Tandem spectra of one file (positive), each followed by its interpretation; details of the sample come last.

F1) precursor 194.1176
  194.1176   100 [C11H16NO2+ precursor]
  135.0441   55 [C8H7O2+]
  58.0656   16 [C3H8N+]
  136.0475   6
  107.0492   3 [C7H7O+]
Identity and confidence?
[M]+ of C11H16NO2; a weak lead is (4-carboxyphenyl)methyl-trimethylazanium, C[N+](C)(C)Cc1ccc(C(=O)O)cc1 or something close to it. RT = 189 s.
Possible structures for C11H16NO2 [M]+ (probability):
(4-carboxyphenyl)methyl-trimethylazanium, C[N+](C)(C)Cc1ccc(C(=O)O)cc1 0.39
(3-carboxyphenyl)methyl-trimethylazanium, C[N+](C)(C)Cc1cccc(C(=O)O)c1 0.06
other 0.55

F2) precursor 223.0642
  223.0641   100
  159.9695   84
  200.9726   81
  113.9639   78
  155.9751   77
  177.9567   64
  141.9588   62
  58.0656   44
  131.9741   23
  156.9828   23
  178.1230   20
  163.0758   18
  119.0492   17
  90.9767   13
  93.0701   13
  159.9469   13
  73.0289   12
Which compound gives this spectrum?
Reads as inorganic or metal-containing ion. This scan alone may not settle the call. RT = 190 s

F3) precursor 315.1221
  149.0599   100 [C9H9O2+]
  105.0336   16 [C7H5O+ benzoyl]
  150.0633   11
Annotation?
Likely Diethylene glycol dibenzoate, O=C(OCCOCCOC(=O)c1ccccc1)c1ccccc1 (C18H18O5, [M+H]+). RT = 191 s.
Possible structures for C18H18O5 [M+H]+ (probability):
Diethylene glycol dibenzoate, O=C(OCCOCCOC(=O)c1ccccc1)c1ccccc1 0.84
other 0.16

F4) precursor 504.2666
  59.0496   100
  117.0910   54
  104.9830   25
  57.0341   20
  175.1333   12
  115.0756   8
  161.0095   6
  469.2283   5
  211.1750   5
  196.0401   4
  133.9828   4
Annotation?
By mass alone: 59.0496 C3H7O+, 57.0341 C3H5O+. RT = 191 s

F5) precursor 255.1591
  195.1380   100 [C12H19O2+]
  172.0969   46
  87.0441   31 [C4H7O2+]
  109.1013   17 [C8H13+]
  196.1415   13
  151.1483   12 [C11H19+]
  139.0754   11 [C8H11O2+]
  149.1326   11 [C11H17+]
  255.1597   10 [C14H23O4+ precursor]
  167.1429   9 [C11H19O+]
  137.0962   7 [C9H13O+]
  57.0703   7 [C4H9+]
  173.1003   6
  101.0596   6 [C5H9O2+]
  186.1130   6
  191.1430   4 [C13H19O+]
Which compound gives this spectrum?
Likely formula C14H22O4 ([M+H]+, ion C14H23O4+). RT = 192 s

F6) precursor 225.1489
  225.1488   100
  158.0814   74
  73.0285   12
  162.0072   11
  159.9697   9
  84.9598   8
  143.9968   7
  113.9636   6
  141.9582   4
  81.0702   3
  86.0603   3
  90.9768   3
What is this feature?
Ion formula C13H21O3+; adduct and structure open. This scan alone may not settle the call. RT = 193 s

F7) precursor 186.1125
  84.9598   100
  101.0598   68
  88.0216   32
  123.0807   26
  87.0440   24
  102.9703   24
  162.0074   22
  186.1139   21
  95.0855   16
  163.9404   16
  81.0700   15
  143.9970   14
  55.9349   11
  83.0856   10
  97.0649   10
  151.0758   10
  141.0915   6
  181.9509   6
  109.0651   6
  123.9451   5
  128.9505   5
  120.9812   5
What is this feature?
Tentative composition C9H16NO3+. This scan alone may not settle the call. Some main peaks are unassigned, so the spectrum may be mixed. RT = 194 s

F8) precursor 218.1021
  158.0814   100 [C7H12NO3+]
  87.0442   82 [C4H7O2+]
  73.0287   60 [C3H5O2+]
  80.9481   38
  82.9451   23
  86.0601   16 [C4H8NO+]
  90.9767   15
  172.0966   13 [C8H14NO3+]
  159.0843   8
  112.0758   4 [C6H10NO+]
Which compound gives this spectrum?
Likely formula C9H15NO5 ([M+H]+, ion C9H16NO5+). RT = 194 s

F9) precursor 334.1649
  288.1226   100 [C16H18NO4+]
  149.0596   59 [C9H9O2+]
  150.0632   46
  274.1432   34 [C16H20NO3+]
  334.1642   18 [C18H24NO5+ precursor]
  228.1024   17 [C14H14NO2+]
  289.1252   16
  212.1079   15 [C14H14NO+]
  229.1090   8
  246.1125   6 [C14H16NO3+]
  302.1384   6 [C17H20NO4+]
  128.9530   6
  275.1476   5
  105.0335   5 [C7H5O+]
  151.0655   5
  306.1692   4 [C17H24NO4+]
  260.1287   4 [C15H18NO3+]
  200.1072   4 [C13H14NO+]
Which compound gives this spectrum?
Likely formula C18H23NO5 ([M+H]+, ion C18H24NO5+). RT = 194 s

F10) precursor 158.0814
  73.0287   100 [C3H5O2+]
  158.0814   82 [C7H12NO3+ precursor]
  87.0442   70 [C4H7O2+]
  102.0913   32 [C5H12NO+]
  86.0601   27 [C4H8NO+]
  128.9507   24
  55.9349   20
  97.0649   16 [C6H9O+]
  90.9767   16
  146.9613   15
  125.0025   11
  135.9456   11
  57.0703   8 [C4H9+]
  112.0757   7 [C6H10NO+]
  153.9561   7
  125.9611   6
  141.0909   5
  88.9684   5
  107.9505   5
  90.9477   4
  106.9920   4
  74.0320   4
What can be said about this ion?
Tentative composition C7H12NO3+. RT = 195 s

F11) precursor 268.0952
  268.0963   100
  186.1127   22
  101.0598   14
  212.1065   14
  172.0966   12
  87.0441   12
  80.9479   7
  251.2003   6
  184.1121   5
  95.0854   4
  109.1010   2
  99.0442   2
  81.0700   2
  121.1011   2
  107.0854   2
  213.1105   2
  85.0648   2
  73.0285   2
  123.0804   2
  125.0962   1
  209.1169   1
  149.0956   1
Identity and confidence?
Tentative composition C16H14NO3+. This scan alone may not settle the call. RT = 195 s

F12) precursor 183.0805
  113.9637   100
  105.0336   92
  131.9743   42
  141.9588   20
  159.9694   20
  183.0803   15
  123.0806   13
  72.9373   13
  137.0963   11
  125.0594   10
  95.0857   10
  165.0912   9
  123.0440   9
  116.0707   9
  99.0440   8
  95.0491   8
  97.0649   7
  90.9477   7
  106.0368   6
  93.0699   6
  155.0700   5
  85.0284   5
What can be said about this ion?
Best structure, with high confidence: Benzophenone, O=C(c1ccccc1)c1ccccc1 (C13H10O, [M+H]+). Some main peaks are unassigned, so the spectrum may be mixed. RT = 195 s

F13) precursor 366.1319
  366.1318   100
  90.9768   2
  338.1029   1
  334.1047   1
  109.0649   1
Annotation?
Tentative composition C19H21NNaO5+. RT = 196 s

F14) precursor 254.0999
  172.0970   100 [C8H14NO3+]
  87.0442   59 [C4H7O2+]
  254.1002   20 [C10H17NNaO5+ precursor]
  186.1125   16 [C9H16NO3+]
  101.0598   10 [C5H9O2+]
  173.1007   10
  195.1379   7
  194.0787   5 [C8H13NNaO3+]
Identity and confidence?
Tentatively 2-[acetyl(2-acetyloxyethyl)amino]ethyl acetate, CC(=O)OCCN(CCOC(C)=O)C(C)=O (C10H17NO5, [M+Na]+). Likely class: Carboxylic acids and derivatives. RT = 199 s.
Possible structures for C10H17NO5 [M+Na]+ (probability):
2-[acetyl(2-acetyloxyethyl)amino]ethyl acetate, CC(=O)OCCN(CCOC(C)=O)C(C)=O 0.64
other 0.36

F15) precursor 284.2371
  284.2371   100 [C20H30N+ precursor]
  117.0700   37 [C9H9+]
  143.0858   31 [C11H11+]
  157.1016   11 [C12H13+]
  197.1326   10 [C15H17+]
  109.1015   8 [C8H13+]
  95.0858   7 [C7H11+]
  171.1169   7 [C13H15+]
  80.9480   6
  67.0547   5 [C5H7+]
  129.0700   5 [C10H9+]
  58.0657   4 [C3H8N+]
  131.0859   4 [C10H11+]
  55.0547   2 [C4H7+]
  81.0701   2 [C6H9+]
  185.1333   2 [C14H17+]
  156.0116   2
  123.1169   2 [C9H15+]
  69.0703   2 [C5H9+]
  141.0699   2 [C11H9+]
  240.2318   2
  169.1006   2 [C13H13+]
Annotation?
Likely formula C20H29N ([M+H]+, ion C20H30N+). RT = 200 s.
Possible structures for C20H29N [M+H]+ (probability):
CN(C)CCC=C1c2ccccc2CCC2CCCCC12 0.28
other 0.72

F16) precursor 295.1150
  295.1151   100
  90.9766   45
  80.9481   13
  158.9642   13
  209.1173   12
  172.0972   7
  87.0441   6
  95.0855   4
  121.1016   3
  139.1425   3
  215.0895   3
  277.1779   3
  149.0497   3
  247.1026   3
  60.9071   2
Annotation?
By mass alone: 121.1016 C9H13+, 95.0855 C7H11+, 87.0441 C4H7O2+. RT = 200 s

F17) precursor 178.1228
  178.1227   100 [C11H16NO+ precursor]
  150.0552   74
  119.0491   57 [C8H7O+]
  57.0340   26 [C3H5O+]
  58.0656   22 [C3H8N+]
  88.0216   18
  91.0544   17 [C7H7+]
  149.0235   14
  147.0441   5
  105.0699   4 [C8H9+]
  151.0754   4
  95.0490   4 [C6H7O+]
  133.1013   4 [C10H13+]
  155.9746   4
  122.0599   4 [C7H8NO+]
  161.0592   3
  151.0585   3
  128.9508   3
Identity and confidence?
Likely formula C11H15NO ([M+H]+, ion C11H16NO+). RT = 202 s

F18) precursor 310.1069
  310.1068   100 [C18H16NO4+ precursor]
  282.0760   36 [C16H12NO4+]
  238.0864   31 [C15H12NO2+]
  156.0767   22
  156.0114   13
  83.0493   12 [C5H7O+]
  59.0497   4 [C3H7O+]
  108.0444   4 [C6H6NO+]
  245.1033   4
  87.0440   3 [C4H7O2+]
  127.1126   3
  125.0959   3
  179.1961   3
  55.0549   3 [C4H7+]
  127.0755   3
  209.1170   2
  85.0653   2 [C5H9O+]
  283.0785   2
  167.0195   2
  71.0493   2 [C4H7O+]
  119.0852   2 [C9H11+]
  121.0284   2 [C7H5O2+]
Annotation?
Tentative composition C18H16NO4+. RT = 203 s.
Possible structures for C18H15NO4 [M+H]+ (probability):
ethyl 4-(1,3-dioxo-4H-isoquinolin-2-yl)benzoate, CCOC(=O)c1ccc(N2C(=O)Cc3ccccc3C2=O)cc1 0.07
ethyl 4-[(2-oxochromen-4-yl)amino]benzoate, CCOC(=O)c1ccc(Nc2cc(=O)oc3ccccc23)cc1 0.03
other 0.90

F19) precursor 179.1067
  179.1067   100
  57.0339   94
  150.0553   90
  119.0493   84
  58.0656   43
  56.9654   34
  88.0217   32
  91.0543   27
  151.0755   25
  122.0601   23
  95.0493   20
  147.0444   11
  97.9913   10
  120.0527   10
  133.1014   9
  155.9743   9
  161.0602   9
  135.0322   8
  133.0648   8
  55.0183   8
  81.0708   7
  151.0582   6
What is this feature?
Likely formula C11H14O2 ([M+H]+, ion C11H15O2+). RT = 204 s

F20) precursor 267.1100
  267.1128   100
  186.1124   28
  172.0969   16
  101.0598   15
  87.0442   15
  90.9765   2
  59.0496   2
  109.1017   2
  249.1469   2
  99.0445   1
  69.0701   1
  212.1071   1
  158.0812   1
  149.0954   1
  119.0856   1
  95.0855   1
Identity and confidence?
By mass alone: 109.1017 C8H13+, 87.0442 C4H7O2+, 59.0496 C3H7O+. Formula candidates: C11H15N4O4+ (score 0.15, explains 80%); C9H20N2O5P+ (score 0.09, explains 80%). RT = 204 s

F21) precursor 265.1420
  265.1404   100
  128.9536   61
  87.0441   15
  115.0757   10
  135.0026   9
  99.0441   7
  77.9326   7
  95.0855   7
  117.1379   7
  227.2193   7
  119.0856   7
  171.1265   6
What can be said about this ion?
Tentative composition C13H22NaO4+. This scan alone may not settle the call. RT = 206 s

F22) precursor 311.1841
  209.1174   100 [C12H17O3+]
  237.1122   97 [C13H17O4+]
  238.0868   32
  284.0907   31
  282.0761   27
  266.0822   27
  156.0770   25
  156.0119   19
  210.1212   18
  83.0493   16 [C5H7O+]
  255.1229   15 [C13H19O5+]
  238.1150   14
  293.1750   9 [C17H25O4+]
  57.0705   8 [C4H9+]
  283.0787   7
  311.1850   6 [C17H27O5+ precursor]
  81.0705   6 [C6H9+]
  163.1115   6 [C11H15O+]
  108.0448   5
  90.9767   5
  191.1065   5 [C12H15O2+]
  87.0442   5 [C4H7O2+]
Identity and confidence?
Likely formula C17H26O5 ([M+H]+, ion C17H27O5+). This scan alone may not settle the call. RT = 206 s

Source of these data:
Sample origin: Homo sapiens
Acquired on: Q Exactive
Study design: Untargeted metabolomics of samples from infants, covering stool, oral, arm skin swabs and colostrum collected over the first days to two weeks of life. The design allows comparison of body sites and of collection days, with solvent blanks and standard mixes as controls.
Extract: ethanol-water (9:1)
Method: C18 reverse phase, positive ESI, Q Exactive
Run type: standard
